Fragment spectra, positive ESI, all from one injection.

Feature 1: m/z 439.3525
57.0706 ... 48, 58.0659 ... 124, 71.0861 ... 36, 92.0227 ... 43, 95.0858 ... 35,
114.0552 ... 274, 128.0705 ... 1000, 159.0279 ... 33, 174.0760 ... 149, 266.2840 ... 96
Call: Tentative composition C25H47N2O4+. Estimated probability 0.53. Retention time: 8.3 min.
Peak assignments: m/z 266.2840 C18H36N+ (C7H11NO4 lost); m/z 174.0760 C7H12NO4+; m/z 128.0705 C6H10NO2+; m/z 114.0552 C5H8NO2+; m/z 58.0659 C3H8N+; m/z 57.0706 C4H9+

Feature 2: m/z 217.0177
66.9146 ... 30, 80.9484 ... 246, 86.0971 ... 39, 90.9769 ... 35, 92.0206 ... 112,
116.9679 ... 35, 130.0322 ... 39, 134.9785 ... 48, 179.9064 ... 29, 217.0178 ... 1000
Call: Reads as inorganic or metal-containing ion. This scan alone may not settle the call. Estimated probability 0.78. Retention time: 8.3 min.

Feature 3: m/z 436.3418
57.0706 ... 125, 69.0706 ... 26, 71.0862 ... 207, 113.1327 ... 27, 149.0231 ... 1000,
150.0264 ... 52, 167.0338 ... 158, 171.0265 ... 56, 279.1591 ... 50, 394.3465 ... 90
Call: Ion C26H46NO4+, likely [M+NH4]+ of C26H42O4; structure open. Likely class: Benzene and substituted derivatives. Estimated probability 0.90. Retention time: 8.3 min.
Chance of each structure for C26H42O4 [M+NH4]+: Dinonyl phthalate, CCCCCCCCCOC(=O)c1ccccc1C(=O)OCCCCCCCCC, p=0.11; Octyl decyl phthalate, CCCCCCCCCCOC(=O)c1ccccc1C(=O)OCCCCCCCC, p=0.05; 1-O-heptyl 2-O-undecyl benzene-1,2-dicarboxylate, CCCCCCCCCCCOC(=O)c1ccccc1C(=O)OCCCCCCC, p=0.04; bis(2-ethylheptyl) benzene-1,2-dicarboxylate, CCCCCC(CC)COC(=O)c1ccccc1C(=O)OCC(CC)CCCCC, p=0.03; not listed, p=0.77
Peak assignments: m/z 279.1591 C16H23O4+ (C10H23N lost); m/z 167.0338 C8H7O4+; m/z 149.0231 C8H5O3+; m/z 71.0862 C5H11+; m/z 57.0706 C4H9+

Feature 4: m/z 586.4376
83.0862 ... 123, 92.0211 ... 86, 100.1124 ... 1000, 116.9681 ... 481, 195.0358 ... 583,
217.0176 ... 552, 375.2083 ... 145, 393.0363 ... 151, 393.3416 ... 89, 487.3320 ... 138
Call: Fragments with one fitting formula: 100.1124 C6H14N+, 83.0862 C6H11+. No confident formula. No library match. Retention time: 8.3 min.

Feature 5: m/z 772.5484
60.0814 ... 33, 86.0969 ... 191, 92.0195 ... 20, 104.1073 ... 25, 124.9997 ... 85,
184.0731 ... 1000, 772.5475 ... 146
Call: Probably PC 34:3;O, C42H78NO9P, as [M+H]+. Estimated probability 0.87. Retention time: 8.3 min.
Peak assignments: m/z 772.5475 precursor; m/z 184.0731 C5H15NO4P+; m/z 124.9997 C2H6O4P+; m/z 86.0969 C5H12N+

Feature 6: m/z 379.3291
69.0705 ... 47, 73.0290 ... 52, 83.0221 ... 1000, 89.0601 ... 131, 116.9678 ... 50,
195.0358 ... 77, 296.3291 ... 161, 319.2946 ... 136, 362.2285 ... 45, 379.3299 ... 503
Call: Fragments with one fitting formula: 89.0601 C4H9O2+, 73.0290 C3H5O2+. No confident formula. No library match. Retention time: 8.3 min.

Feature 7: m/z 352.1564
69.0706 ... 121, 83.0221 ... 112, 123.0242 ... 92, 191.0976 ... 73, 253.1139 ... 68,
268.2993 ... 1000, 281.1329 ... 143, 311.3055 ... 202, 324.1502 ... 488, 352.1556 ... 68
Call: No confident formula. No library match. Retention time: 8.3 min.

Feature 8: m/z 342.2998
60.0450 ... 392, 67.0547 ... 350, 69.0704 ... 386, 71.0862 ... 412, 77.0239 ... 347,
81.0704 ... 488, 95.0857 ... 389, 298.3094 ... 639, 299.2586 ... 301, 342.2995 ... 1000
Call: The ion is C20H40NO3+. Estimated probability 0.96. Retention time: 8.3 min.
Peak assignments: m/z 342.2995 precursor; m/z 299.2586 C18H35O3+ (C2H5N lost); m/z 95.0857 C7H11+; m/z 81.0704 C6H9+; m/z 77.0239 C2H5O3+; m/z 71.0862 C5H11+; m/z 69.0704 C5H9+; m/z 67.0547 C5H7+; m/z 60.0450 C2H6NO+

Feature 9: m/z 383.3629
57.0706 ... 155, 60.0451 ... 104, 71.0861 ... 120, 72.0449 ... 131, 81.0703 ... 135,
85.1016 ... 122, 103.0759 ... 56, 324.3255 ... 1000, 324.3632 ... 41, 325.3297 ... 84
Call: Tentative composition C23H47N2O2+. Retention time: 8.4 min.

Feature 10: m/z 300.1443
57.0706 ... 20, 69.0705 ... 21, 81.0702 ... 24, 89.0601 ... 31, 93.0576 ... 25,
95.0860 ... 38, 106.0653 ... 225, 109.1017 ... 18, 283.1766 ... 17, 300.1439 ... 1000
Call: Tentative composition C14H22NO6+. This scan alone may not settle the call. Estimated probability 0.77. Retention time: 8.4 min.
Peak assignments: m/z 300.1439 precursor; m/z 109.1017 C8H13+ (C6H9NO6 lost); m/z 106.0653 C7H8N+ (C7H14O6 lost); m/z 95.0860 C7H11+; m/z 93.0576 C6H7N+•; m/z 89.0601 C4H9O2+; m/z 81.0702 C6H9+; m/z 69.0705 C5H9+; m/z 57.0706 C4H9+

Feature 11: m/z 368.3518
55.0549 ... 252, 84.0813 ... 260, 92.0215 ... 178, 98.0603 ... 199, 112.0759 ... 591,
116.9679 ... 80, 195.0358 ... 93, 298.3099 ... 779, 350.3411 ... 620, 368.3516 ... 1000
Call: Ion C23H46NO2+, likely [M+H]+ of C23H45NO2; structure open. Estimated probability 0.83. Retention time: 8.4 min.
Peak assignments: m/z 368.3516 precursor; m/z 298.3099 C19H40NO+ (C4H6O lost); m/z 112.0759 C6H10NO+; m/z 98.0603 C5H8NO+; m/z 84.0813 C5H10N+; m/z 55.0549 C4H7+

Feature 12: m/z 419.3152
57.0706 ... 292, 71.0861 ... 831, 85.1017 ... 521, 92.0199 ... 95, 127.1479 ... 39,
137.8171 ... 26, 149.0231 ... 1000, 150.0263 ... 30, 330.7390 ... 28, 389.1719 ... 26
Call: Ion C26H43O4+, likely [M+H]+ of C26H42O4; structure open. Estimated probability 0.98. Retention time: 8.4 min.
Chance of each structure for C26H42O4 [M+H]+: Diisononyl phthalate, CC(C)CCCCCCOC(=O)c1ccccc1C(=O)OCCCCCCC(C)C, p=0.30; Bis(3,5,5-trimethylhexyl) phthalate, CC(CCOC(=O)c1ccccc1C(=O)OCCC(C)CC(C)(C)C)CC(C)(C)C, p=0.05; bis(2,4-dimethylheptyl) benzene-1,2-dicarboxylate, CCCC(C)CC(C)COC(=O)c1ccccc1C(=O)OCC(C)CC(C)CCC, p=0.03; not listed, p=0.62
Peak assignments: m/z 149.0231 C8H5O3+; m/z 85.1017 C6H13+; m/z 71.0861 C5H11+; m/z 57.0706 C4H9+

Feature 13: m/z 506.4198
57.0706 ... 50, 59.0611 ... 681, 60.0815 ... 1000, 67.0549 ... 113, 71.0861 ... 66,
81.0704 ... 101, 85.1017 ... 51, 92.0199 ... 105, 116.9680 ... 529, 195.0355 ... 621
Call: Tentative composition C31H56NO4+. This spectrum alone may not be enough to confirm it. Much of the strong signal is not assigned to this ion. Retention time: 8.4 min.

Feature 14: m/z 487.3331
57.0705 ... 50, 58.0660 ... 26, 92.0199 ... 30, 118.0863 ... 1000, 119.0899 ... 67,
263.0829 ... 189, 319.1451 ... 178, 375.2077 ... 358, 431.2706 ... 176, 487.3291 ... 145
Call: The ion is C30H48O3P+. This scan alone may not settle the call. Retention time: 8.4 min.

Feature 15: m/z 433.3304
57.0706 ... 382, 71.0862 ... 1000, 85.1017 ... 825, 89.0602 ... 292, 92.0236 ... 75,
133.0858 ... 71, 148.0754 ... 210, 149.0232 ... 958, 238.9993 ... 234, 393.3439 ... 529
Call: Ion C27H45O4+, likely [M+H]+ of C27H44O4; structure open. Likely class: Benzene and substituted derivatives. Estimated probability 0.86. Retention time: 8.4 min.
Chance of each structure for C27H44O4 [M+H]+: CC(C)CCCCCCCOC(=O)c1ccccc1C(=O)OCCCCCCC(C)C, p=0.14; 2-O-decyl 1-O-nonyl benzene-1,2-dicarboxylate, CCCCCCCCCCOC(=O)c1ccccc1C(=O)OCCCCCCCCC, p=0.09; not listed, p=0.77
Peak assignments: m/z 149.0232 C8H5O3+; m/z 85.1017 C6H13+; m/z 71.0862 C5H11+; m/z 57.0706 C4H9+

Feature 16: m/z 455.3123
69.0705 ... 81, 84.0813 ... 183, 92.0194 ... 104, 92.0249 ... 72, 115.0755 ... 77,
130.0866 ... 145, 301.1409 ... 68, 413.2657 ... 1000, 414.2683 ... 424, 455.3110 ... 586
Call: Precursor loses C3H6 to 413.2657. Fragments with one fitting formula: 130.0866 C6H12NO2+, 115.0755 C6H11O2+, 92.0249 C4H2N3+, 84.0813 C5H10N+, 69.0705 C5H9+. Possible markers: 84.0813 (lysine or pipecolate immonium). No confident formula. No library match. Retention time: 8.4 min.

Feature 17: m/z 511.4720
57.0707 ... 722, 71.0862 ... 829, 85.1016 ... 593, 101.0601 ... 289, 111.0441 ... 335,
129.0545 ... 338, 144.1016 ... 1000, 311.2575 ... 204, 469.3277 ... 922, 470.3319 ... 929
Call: The ion is C32H63O4+. Likely class: Fatty Acyls. Estimated probability 0.99. Retention time: 8.4 min.
Peak assignments: m/z 311.2575 C19H35O3+; m/z 129.0545 C6H9O3+; m/z 111.0441 C6H7O2+; m/z 101.0601 C5H9O2+; m/z 85.1016 C6H13+; m/z 71.0862 C5H11+; m/z 57.0707 C4H9+

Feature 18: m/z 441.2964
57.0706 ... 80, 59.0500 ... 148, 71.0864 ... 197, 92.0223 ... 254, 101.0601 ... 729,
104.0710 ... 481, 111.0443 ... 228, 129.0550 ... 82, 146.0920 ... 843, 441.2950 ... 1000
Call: Fragments with one fitting formula: 129.0550 C6H9O3+, 111.0443 C6H7O2+, 104.0710 C4H10NO2+, 101.0601 C5H9O2+. No confident formula. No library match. Retention time: 8.4 min.

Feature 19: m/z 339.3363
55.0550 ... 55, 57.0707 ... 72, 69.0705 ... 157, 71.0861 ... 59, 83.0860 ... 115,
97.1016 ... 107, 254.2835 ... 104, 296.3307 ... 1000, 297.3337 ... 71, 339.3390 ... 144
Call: [M+H]+ of C21H42N2O; a weak lead is [(Z)-icos-11-enyl]urea, CCCCCCCCC=CCCCCCCCCCCNC(N)=O or something close to it. Likely class: Carboximidic acids and derivatives. Estimated probability 0.51. Retention time: 8.5 min.
Chance of each structure for C21H42N2O [M+H]+: [(Z)-icos-11-enyl]urea, CCCCCCCCC=CCCCCCCCCCCNC(N)=O, p=0.51; not listed, p=0.49
Peak assignments: m/z 339.3390 precursor; m/z 296.3307 C20H42N+ (HNCO lost); m/z 97.1016 C7H13+; m/z 83.0860 C6H11+; m/z 71.0861 C5H11+; m/z 69.0705 C5H9+; m/z 57.0707 C4H9+; m/z 55.0550 C4H7+

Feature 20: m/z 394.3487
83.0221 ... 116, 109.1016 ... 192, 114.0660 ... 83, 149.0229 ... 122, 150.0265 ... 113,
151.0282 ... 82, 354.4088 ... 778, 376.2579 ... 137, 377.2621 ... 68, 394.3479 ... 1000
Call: Fragments with one fitting formula: 114.0660 C4H8N3O+, 109.1016 C8H13+. No confident formula. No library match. Retention time: 8.5 min.

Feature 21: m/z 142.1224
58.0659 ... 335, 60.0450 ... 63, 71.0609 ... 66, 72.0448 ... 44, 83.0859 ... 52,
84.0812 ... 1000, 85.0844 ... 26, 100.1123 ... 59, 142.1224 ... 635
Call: Ion C8H16NO+, likely [M+H]+ of C8H15NO; structure open. Estimated probability 0.72. Retention time: 8.5 min.
Peak assignments: m/z 142.1224 precursor; m/z 100.1123 C6H14N+ (C2H2O lost); m/z 84.0812 C5H10N+ (C3H6O lost); m/z 83.0859 C6H11+ (C2H5NO lost); m/z 72.0448 C3H6NO+ (C5H10 lost); m/z 60.0450 C2H6NO+ (C6H10 lost); m/z 58.0659 C3H8N+ (C5H8O lost)

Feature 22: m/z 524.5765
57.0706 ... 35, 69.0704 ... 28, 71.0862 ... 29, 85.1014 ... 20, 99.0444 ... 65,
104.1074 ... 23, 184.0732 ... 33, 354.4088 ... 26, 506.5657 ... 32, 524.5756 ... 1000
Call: Fragments with one fitting formula: 104.1074 C5H14NO+, 99.0444 C5H7O2+, 85.1014 C6H13+, 71.0862 C5H11+, 69.0704 C5H9+. Possible markers: 104.1074 (choline). No confident formula. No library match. Retention time: 8.5 min.

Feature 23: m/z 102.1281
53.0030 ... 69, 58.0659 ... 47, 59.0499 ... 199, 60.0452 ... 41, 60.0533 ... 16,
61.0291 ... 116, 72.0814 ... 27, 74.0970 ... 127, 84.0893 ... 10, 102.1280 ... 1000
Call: Tentative composition C6H16N+. Retention time: 8.5 min.

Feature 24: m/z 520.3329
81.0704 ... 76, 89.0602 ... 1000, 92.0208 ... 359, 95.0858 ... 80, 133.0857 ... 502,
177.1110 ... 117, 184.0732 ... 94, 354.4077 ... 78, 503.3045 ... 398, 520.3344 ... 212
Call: Likely undecaethylene glycol, OCCOCCOCCOCCOCCOCCOCCOCCOCCOCCOCCO (C22H46O12, [M+NH4]+). Likely class: Organooxygen compounds. Estimated probability 0.81. Retention time: 8.5 min.
Chance of each structure for C22H46O12 [M+NH4]+: undecaethylene glycol, OCCOCCOCCOCCOCCOCCOCCOCCOCCOCCOCCO, p=0.81; not listed, p=0.19
Peak assignments: m/z 520.3344 precursor; m/z 133.0857 C6H13O3+ (piece *CCOCCOCCO); m/z 95.0858 C7H11+; m/z 89.0602 C4H9O2+ (piece *CCOCCO); m/z 81.0704 C6H9+

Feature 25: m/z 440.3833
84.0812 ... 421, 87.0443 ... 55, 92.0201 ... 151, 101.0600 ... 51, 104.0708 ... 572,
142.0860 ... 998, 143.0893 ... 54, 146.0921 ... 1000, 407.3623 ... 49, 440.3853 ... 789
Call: Fragments with one fitting formula: 146.0921 C5H12N3O2+, 142.0860 C7H12NO2+, 104.0708 C4H10NO2+, 101.0600 C5H9O2+, 87.0443 C4H7O2+, 84.0812 C5H10N+. Possible markers: 84.0812 (lysine or pipecolate immonium). Candidate ion formulas, none certain: C25H50N3O3+ 0.28. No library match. Retention time: 8.5 min.

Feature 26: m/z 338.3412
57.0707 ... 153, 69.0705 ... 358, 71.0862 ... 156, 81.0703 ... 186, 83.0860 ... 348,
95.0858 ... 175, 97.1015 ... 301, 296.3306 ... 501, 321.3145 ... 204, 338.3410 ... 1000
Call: Ion C22H44NO+, likely [M+H]+ of C22H43NO; structure open. Estimated probability 0.75. Retention time: 8.5 min.
Peak assignments: m/z 338.3410 precursor; m/z 97.1015 C7H13+; m/z 95.0858 C7H11+; m/z 83.0860 C6H11+; m/z 81.0703 C6H9+; m/z 71.0862 C5H11+; m/z 69.0705 C5H9+; m/z 57.0707 C4H9+

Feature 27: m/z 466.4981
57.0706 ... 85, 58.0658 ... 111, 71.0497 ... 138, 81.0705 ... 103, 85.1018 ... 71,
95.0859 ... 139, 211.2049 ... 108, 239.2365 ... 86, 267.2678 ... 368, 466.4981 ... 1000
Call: Ion C31H64NO+, likely [M]+ of C31H64NO; structure open. Estimated probability 0.79. Retention time: 8.5 min.
Chance of each structure for C31H64NO [M]+: CCCCCCCCCCCCCC(=O)CCCC[N+](C)(C)CCCCCCCCCCC (in silico), p=0.17; not listed, p=0.83
Peak assignments: m/z 466.4981 precursor; m/z 267.2678 C18H35O+ (C13H29N lost); m/z 239.2365 C16H31O+; m/z 95.0859 C7H11+; m/z 85.1018 C6H13+; m/z 81.0705 C6H9+; m/z 71.0497 C4H7O+; m/z 58.0658 C3H8N+; m/z 57.0706 C4H9+

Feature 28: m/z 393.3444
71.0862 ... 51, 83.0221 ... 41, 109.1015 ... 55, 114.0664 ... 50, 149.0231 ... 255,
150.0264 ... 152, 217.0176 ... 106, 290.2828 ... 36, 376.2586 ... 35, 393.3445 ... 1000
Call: Fragments with one fitting formula: 149.0231 C8H5O3+, 114.0664 C4H8N3O+, 109.1015 C8H13+, 71.0862 C5H11+. Possible markers: 149.0231 (phthalate). No confident formula. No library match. Retention time: 8.5 min.

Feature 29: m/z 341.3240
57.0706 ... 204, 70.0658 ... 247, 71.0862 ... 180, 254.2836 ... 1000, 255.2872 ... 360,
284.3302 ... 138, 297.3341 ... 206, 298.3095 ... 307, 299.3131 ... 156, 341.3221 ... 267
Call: Precursor loses CO2 to 297.3341. Fragments with one fitting formula: 71.0862 C5H11+, 70.0658 C4H8N+. Possible markers: 70.0658 (proline immonium). No confident formula. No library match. Retention time: 8.6 min.

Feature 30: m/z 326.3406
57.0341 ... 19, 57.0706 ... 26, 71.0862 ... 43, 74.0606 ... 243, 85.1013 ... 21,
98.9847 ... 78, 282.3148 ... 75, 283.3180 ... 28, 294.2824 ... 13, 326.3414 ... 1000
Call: Ion C21H44NO+, likely [M+H]+ of C21H43NO; structure open. Estimated probability 0.79. Retention time: 8.6 min.
Chance of each structure for C21H43NO [M+H]+: N-methyl-N-octadecylacetamide, CCCCCCCCCCCCCCCCCCN(C)C(C)=O, p=0.06; N-nonadecylacetamide, CCCCCCCCCCCCCCCCCCCNC(C)=O, p=0.05; not listed, p=0.89
Peak assignments: m/z 326.3414 precursor; m/z 85.1013 C6H13+; m/z 74.0606 C3H8NO+; m/z 71.0862 C5H11+; m/z 57.0706 C4H9+; m/z 57.0341 C3H5O+

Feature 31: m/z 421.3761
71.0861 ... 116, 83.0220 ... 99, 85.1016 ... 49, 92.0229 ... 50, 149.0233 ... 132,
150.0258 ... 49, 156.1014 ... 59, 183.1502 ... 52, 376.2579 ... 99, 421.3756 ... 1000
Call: Fragments with one fitting formula: 85.1016 C6H13+, 71.0861 C5H11+. No confident formula. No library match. Retention time: 8.6 min.

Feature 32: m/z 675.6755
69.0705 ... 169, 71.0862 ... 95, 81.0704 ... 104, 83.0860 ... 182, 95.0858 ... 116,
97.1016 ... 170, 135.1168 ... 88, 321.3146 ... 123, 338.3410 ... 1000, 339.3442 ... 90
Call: The ion is C44H87N2O2+. Retention time: 8.6 min.

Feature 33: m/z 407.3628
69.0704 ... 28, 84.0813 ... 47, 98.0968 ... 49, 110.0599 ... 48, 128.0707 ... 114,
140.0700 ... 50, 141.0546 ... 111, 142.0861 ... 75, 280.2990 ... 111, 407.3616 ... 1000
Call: Fragments with one fitting formula: 142.0861 C7H12NO2+, 141.0546 C7H9O3+, 128.0707 C6H10NO2+, 110.0599 C6H8NO+, 98.0968 C6H12N+, 84.0813 C5H10N+, 69.0704 C5H9+. Possible markers: 84.0813 (lysine or pipecolate immonium). No confident formula. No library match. Retention time: 8.6 min.

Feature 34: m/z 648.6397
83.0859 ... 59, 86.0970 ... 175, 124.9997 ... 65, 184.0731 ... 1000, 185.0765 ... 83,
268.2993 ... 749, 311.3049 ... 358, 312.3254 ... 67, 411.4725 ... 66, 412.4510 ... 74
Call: Fragments with one fitting formula: 86.0970 C5H12N+, 83.0859 C6H11+. No confident formula. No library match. Retention time: 8.6 min.

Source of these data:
Species: Homo sapiens
MS platform: Q-Exactive MS
Study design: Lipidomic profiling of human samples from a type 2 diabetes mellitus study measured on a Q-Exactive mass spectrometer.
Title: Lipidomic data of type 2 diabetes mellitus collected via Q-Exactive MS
